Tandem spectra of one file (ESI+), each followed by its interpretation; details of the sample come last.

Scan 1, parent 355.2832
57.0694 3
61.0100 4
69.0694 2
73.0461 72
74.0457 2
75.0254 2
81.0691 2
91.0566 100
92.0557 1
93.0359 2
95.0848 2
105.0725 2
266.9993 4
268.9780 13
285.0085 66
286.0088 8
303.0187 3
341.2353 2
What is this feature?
Likely siloxane background ion. Estimated probability 0.95. RT 4.8 min.

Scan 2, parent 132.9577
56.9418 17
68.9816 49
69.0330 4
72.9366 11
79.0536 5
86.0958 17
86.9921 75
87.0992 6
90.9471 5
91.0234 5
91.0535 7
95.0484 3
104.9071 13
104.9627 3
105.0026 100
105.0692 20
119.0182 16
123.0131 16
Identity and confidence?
Precursor loses C2H4O2 to 72.9366. RT 4.8 min.

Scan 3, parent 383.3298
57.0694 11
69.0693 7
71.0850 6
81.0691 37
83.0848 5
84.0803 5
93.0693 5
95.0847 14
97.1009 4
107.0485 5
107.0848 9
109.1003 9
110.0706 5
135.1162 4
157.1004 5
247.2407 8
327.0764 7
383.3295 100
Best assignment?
Small ions: 157.1004 C12H13+, 135.1162 C10H15+, 110.0706 C5H8N3+, 109.1003 C8H13+, 107.0848 C8H11+, 107.0485 C7H7O+, 97.1009 C7H13+, 95.0847 C7H11+, 93.0693 C7H9+, 84.0803 C5H10N+, 83.0848 C6H11+, 81.0691 C6H9+, 71.0850 C5H11+, 69.0693 C5H9+, 57.0694 C4H9+. RT 4.8 min.

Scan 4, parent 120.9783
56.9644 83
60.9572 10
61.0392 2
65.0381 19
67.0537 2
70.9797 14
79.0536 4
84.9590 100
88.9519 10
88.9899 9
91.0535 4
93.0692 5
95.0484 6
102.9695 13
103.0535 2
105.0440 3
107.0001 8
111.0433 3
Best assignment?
Not annotated. RT 4.8 min.

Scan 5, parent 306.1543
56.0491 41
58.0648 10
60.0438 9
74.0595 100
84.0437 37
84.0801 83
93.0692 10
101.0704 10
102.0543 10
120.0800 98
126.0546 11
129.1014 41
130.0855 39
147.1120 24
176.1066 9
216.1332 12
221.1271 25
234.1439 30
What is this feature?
Tentative formulas, best first: C13H24NO7+ (71% of fragment height); C14H28NO2S2+ (66% of fragment height). Small ions: 147.1120 C6H15N2O2+, 130.0855 C6H12NO2+, 129.1014 C6H13N2O+, 126.0546 C6H8NO2+, 102.0543 C4H8NO2+, 101.0704 C4H9N2O+, 93.0692 C7H9+, 84.0801 C5H10N+, 84.0437 C4H6NO+, 74.0595 C3H8NO+, 60.0438 C2H6NO+, 58.0648 C3H8N+, 56.0491 C3H6N+. Often a marker: 84.0801 (lysine or pipecolate immonium), 84.0437 (glutamate or glutamine fragment); isomers are possible. RT 4.8 min.

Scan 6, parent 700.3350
70.0647 48 C4H8N+
112.0863 24 C5H10N3+
115.0860 21 C5H11N2O+
116.0700 19 C5H10NO2+
130.0604 11 C4H8N3O2+
158.0917 51 C6H12N3O2+
175.1182 48 C6H15N4O2+
183.0757 20 C8H11N2O3+
212.1022 18 C9H14N3O3+
240.0968 13
245.1233 21
283.1392 62 C13H15N8+
284.1346 9 C12H14N9+
302.1449 30 C12H16N9O+
311.1339 86 C14H15N8O+
373.1821 14
382.1708 26 C17H20N9O2+
700.3328 100 C27H46N11O11+ (precursor)
Best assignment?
Ion C27H46N11O11+, likely [M+H]+ of C27H45N11O11; structure open. Estimated probability 0.85. RT 4.8 min.

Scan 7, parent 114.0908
55.0175 14 C3H3O+ loss of C3H9N
55.0538 11 C4H7+ loss of C2H5NO
58.0647 15 C3H8N+ loss of C3H4O
68.0489 100 C4H6N+ loss of C2H6O
69.0693 15 C5H9+ loss of CH3NO
70.0281 15 C3H4NO+ loss of C3H8
70.0645 23 C4H8N+ loss of C2H4O
71.0315 29
72.0438 17 C3H6NO+ loss of C3H6
79.0534 12 C6H7+ loss of H2O + NH3
82.0280 12
84.0802 16 C5H10N+ loss of CH2O
86.0593 26 C4H8NO+ loss of C2H4
86.0706 34
96.0437 11
96.0800 10 C6H10N+ loss of H2O
97.0107 22
114.0905 94 C6H12NO+ (precursor)
Which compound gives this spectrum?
Ion C6H12NO+, likely [M+H]+ of C6H11NO; structure open. Estimated probability 0.72. RT 4.8 min.
Ranked candidates for C6H11NO [M+H]+: 0.33 Caprolactam, OC1=NCCCCC1 | 0.05 2-imino-4-methylpentanal, CC(C)CC(=N)C=O | 0.05 2-iminohexanal, CCCCC(=N)C=O | 0.57 not listed

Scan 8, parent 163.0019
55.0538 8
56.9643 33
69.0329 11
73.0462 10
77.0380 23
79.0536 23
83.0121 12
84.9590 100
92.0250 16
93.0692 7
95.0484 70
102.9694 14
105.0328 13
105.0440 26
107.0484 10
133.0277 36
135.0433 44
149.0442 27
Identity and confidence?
Likely calcium adduct ion: CaC2H7N2O4+. Estimated probability 0.62. RT 4.8 min.

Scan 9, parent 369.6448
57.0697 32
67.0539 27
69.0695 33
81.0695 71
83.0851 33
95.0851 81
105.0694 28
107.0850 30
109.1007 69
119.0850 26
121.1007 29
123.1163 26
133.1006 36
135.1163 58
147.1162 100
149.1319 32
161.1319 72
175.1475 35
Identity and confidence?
Small ions: 149.1319 C11H17+, 147.1162 C11H15+, 135.1163 C10H15+, 133.1006 C10H13+, 123.1163 C9H15+, 121.1007 C9H13+, 119.0850 C9H11+, 109.1007 C8H13+, 107.0850 C8H11+, 105.0694 C8H9+, 95.0851 C7H11+, 83.0851 C6H11+, 81.0695 C6H9+, 69.0695 C5H9+, 67.0539 C5H7+, 57.0697 C4H9+. RT 4.8 min.

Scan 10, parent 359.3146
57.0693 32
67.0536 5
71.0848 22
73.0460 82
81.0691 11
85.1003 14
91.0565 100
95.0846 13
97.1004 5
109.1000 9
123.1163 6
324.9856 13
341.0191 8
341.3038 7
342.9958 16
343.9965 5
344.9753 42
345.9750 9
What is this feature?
Ion formula C21H43O4+; adduct and structure open. Some main peaks are unassigned, so the spectrum may be mixed. RT 4.8 min.

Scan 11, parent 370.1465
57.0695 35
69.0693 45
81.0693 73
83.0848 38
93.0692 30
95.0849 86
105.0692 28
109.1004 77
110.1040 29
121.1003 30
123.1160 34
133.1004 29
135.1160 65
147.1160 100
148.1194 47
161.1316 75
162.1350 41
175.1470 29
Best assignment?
Small ions: 161.1316 C12H17+, 147.1160 C11H15+, 135.1160 C10H15+, 133.1004 C10H13+, 123.1160 C9H15+, 121.1003 C9H13+, 109.1004 C8H13+, 105.0692 C8H9+, 95.0849 C7H11+, 93.0692 C7H9+, 83.0848 C6H11+, 81.0693 C6H9+, 69.0693 C5H9+, 57.0695 C4H9+. RT 4.8 min.

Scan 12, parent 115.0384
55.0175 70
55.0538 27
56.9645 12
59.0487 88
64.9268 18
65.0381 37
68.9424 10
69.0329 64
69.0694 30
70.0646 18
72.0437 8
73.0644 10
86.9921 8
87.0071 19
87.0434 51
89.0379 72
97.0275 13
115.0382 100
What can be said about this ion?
Precursor loses CO to 87.0434, C2H4 to 87.0071, CH2O2 to 69.0329, C2H4O2 to 55.0175. Small ions: 97.0275 C5H5O2+, 87.0434 C4H7O2+, 87.0071 C3H3O3+, 69.0329 C4H5O+, 65.0381 C5H5+, 59.0487 C3H7O+, 55.0538 C4H7+, 55.0175 C3H3O+. RT 4.8 min.

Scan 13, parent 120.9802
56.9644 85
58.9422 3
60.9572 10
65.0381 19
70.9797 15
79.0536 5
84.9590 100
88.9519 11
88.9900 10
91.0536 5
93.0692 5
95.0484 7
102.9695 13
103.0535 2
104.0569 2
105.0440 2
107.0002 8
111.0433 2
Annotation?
Likely calcium adduct ion: CaCH5O4+. Estimated probability 0.56. RT 4.8 min.

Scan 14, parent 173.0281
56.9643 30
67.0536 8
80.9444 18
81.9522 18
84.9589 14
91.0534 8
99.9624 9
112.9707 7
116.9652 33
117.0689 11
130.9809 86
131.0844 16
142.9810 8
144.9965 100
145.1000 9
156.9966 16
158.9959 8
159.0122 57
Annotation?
Likely inorganic or metal-containing ion. A better scan would help confirm this. Estimated probability 0.78. RT 4.8 min.

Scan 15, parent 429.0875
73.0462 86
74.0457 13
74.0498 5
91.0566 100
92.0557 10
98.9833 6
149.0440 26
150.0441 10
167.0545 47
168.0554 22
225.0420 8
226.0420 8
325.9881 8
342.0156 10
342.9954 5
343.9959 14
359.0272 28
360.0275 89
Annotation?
Likely siloxane background ion. A better scan would help confirm this. Estimated probability 0.93. RT 4.8 min.

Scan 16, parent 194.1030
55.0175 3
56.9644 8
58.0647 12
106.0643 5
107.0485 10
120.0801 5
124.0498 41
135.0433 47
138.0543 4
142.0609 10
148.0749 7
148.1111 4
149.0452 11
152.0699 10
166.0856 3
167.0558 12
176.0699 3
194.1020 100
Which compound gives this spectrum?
Ion C8H12N5O+, likely [M+H]+ of C8H11N5O; structure open. RT 4.8 min.

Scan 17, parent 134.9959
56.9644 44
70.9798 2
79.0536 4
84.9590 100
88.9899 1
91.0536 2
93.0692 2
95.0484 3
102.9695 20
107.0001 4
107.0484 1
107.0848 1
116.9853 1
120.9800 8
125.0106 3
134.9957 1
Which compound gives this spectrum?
Likely calcium adduct ion: CaC2H7O4+. Estimated probability 0.78. RT 4.8 min.

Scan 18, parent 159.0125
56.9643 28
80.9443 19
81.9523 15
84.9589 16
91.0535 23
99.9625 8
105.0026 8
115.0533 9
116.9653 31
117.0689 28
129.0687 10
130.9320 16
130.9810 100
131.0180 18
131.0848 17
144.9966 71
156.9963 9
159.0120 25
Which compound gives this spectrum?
Precursor loses CO to 131.0180, C2H4 to 130.9810, C3H6 to 116.9653. RT 4.9 min.

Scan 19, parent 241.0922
55.0539 10 C4H7+ loss of C5H6N4O4
57.0330 26 C3H5O+ loss of C6H8N4O3
57.0695 10 C4H9+ loss of C5H4N4O4
67.0172 24 C4H3O+ loss of C5H10N4O3
67.0539 11 C5H7+ loss of C4H6N4O4
69.0693 11 C5H9+ loss of C4H4N4O4
81.0694 8 C6H9+ loss of C3H4N4O4
84.9590 16
107.0486 18 C7H7O+ loss of C2H6N4O3
110.0340 71 C4H4N3O+ loss of C5H9NO3
127.0607 8 C4H7N4O+ loss of C5H6O3
128.0446 100 C4H6N3O2+ loss of C5H7NO2
166.9449 8
184.9564 10
197.1144 11
211.0262 29
227.0211 59
229.0004 87
What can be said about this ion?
Ion formula C9H13N4O4+; adduct and structure open. Estimated probability 0.99. RT 4.9 min.
Ranked candidates for C9H14N4O5 [M+H-H2O]+: 0.30 Acadesine, NC(=O)c1ncn(C2OC(CO)C(O)C2O)c1N | 0.70 not listed

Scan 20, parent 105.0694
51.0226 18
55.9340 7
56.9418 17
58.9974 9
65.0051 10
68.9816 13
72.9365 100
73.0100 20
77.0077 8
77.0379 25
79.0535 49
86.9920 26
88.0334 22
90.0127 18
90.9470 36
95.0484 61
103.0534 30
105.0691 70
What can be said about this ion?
Tentative composition C8H9+. Some main peaks are unassigned, so the spectrum may be mixed. RT 4.9 min.

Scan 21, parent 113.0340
53.0018 3
55.0174 1
56.9644 5
57.0331 1
62.9286 3
67.0174 1
67.0537 4
68.0126 7 C3H2NO+ loss of CH3NO
68.0489 1
69.0442 2
70.0282 100 C3H4NO+ loss of HNCO
70.0647 2
71.0486 2
80.9444 1
95.0233 8 C4H3N2O+ loss of H2O
96.0073 62 C4H2NO2+ loss of NH3
96.0437 1
113.0338 79 C4H5N2O2+ (precursor)
Best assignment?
[M+H]+ of C4H4N2O2; best candidate, uncertain: Uracil, O=c1cc[nH]c(=O)[nH]1. Estimated probability 0.61. RT 4.9 min.
Ranked candidates for C4H4N2O2 [M+H]+: 0.61 Uracil, O=c1cc[nH]c(=O)[nH]1 | 0.39 not listed

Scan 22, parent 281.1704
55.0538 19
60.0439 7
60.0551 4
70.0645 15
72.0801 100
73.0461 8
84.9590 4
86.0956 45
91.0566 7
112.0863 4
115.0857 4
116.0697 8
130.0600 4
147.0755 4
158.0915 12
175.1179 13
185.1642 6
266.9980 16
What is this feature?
Small ions: 158.0915 C6H12N3O2+, 116.0697 C5H10NO2+, 86.0956 C5H12N+, 72.0801 C4H10N+, 70.0645 C4H8N+, 60.0439 C2H6NO+, 55.0538 C4H7+. Often a marker: 86.0956 (leucine or isoleucine immonium), 70.0645 (proline immonium); isomers are possible. RT 4.9 min.

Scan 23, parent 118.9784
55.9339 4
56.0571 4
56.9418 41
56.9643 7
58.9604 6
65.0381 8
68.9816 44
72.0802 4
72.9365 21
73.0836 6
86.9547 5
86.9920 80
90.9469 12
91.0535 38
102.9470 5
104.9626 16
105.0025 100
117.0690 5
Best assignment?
Likely iron adduct ion: FeC2H7O2+. Estimated probability 0.97. RT 4.9 min.

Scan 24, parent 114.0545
55.0175 16 C3H3O+ loss of C2H5NO
55.0538 15 C4H7+ loss of CHNO2
58.0283 9 C2H4NO+ loss of C3H4O
58.0647 11 C3H8N+ loss of C2O2
68.0489 100 C4H6N+ loss of CH2O2
69.0693 16
70.0282 12 C3H4NO+ loss of C2H4O
70.0646 22 C4H8N+ loss of CO2
71.0316 25
72.0438 22 C3H6NO+ loss of C2H2O
79.0536 13
84.0801 14
86.0593 21 C4H8NO+ loss of CO
86.0706 40
96.0437 10 C5H6NO+ loss of H2O
96.0800 13
97.0106 22
114.0543 96 C5H8NO2+ (precursor)
What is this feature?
Ion C5H8NO2+, likely [M+H]+ of C5H7NO2; structure open. Estimated probability 0.87. RT 4.9 min.

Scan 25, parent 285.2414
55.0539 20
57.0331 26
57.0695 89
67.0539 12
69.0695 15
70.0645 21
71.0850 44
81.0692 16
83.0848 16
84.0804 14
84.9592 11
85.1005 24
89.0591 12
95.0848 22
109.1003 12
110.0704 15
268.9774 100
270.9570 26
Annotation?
Small ions: 109.1003 C8H13+, 95.0848 C7H11+, 89.0591 C4H9O2+, 85.1005 C6H13+, 84.0804 C5H10N+, 83.0848 C6H11+, 81.0692 C6H9+, 71.0850 C5H11+, 70.0645 C4H8N+, 69.0695 C5H9+, 67.0539 C5H7+, 57.0695 C4H9+, 57.0331 C3H5O+, 55.0539 C4H7+. Often a marker: 70.0645 (proline immonium); isomers are possible. RT 4.9 min.

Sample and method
Species: Homo sapiens
MS platform: Orbitrap Fusion Lumos
Extract: cold ethanol protein precipitation
Method: C18 HSS T3, positive mode
Material: plasma (NIST RM 8231 suite)
Group: suite 3 material C
Data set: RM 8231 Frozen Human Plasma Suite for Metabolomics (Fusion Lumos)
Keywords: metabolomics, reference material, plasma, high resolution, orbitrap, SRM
